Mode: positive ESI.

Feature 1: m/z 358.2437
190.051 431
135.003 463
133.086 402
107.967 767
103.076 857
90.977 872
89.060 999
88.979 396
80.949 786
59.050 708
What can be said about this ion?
Fragments with one fitting formula: 103.076 C5H11O2+, 89.060 C4H9O2+. Retention time: 89 s.

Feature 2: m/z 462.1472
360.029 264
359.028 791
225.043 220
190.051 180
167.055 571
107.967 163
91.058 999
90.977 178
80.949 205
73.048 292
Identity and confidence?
Reads as siloxane background ion. Confidence 0.95. Retention time: 88 s.

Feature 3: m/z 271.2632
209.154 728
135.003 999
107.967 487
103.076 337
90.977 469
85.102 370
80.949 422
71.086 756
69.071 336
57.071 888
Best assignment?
Fragments with one fitting formula: 103.076 C5H11O2+, 85.102 C6H13+, 71.086 C5H11+, 69.071 C5H9+. Retention time: 88 s.

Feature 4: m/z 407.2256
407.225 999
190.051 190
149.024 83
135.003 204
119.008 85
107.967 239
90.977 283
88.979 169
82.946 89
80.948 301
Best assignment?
Not annotated. Retention time: 88 s.

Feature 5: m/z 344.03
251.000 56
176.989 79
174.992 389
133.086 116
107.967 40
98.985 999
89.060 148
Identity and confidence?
Fragments with one fitting formula: 89.060 C4H9O2+. Retention time: 90 s.

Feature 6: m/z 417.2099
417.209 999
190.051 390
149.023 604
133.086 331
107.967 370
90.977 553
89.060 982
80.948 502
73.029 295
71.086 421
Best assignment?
Fragments with one fitting formula: 89.060 C4H9O2+, 73.029 C3H5O2+, 71.086 C5H11+. Retention time: 89 s.

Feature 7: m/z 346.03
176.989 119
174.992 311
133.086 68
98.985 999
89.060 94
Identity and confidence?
Fragments with one fitting formula: 89.060 C4H9O2+. Retention time: 90 s.

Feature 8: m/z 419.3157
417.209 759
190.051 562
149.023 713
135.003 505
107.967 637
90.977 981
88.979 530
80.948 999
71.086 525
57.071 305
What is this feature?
Fragments with one fitting formula: 71.086 C5H11+. Retention time: 88 s.

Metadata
Sample origin: Theonella swinhoei
Acquired on: Q Exactive
Material: whole sponge
Strain: yellow chemotype
Data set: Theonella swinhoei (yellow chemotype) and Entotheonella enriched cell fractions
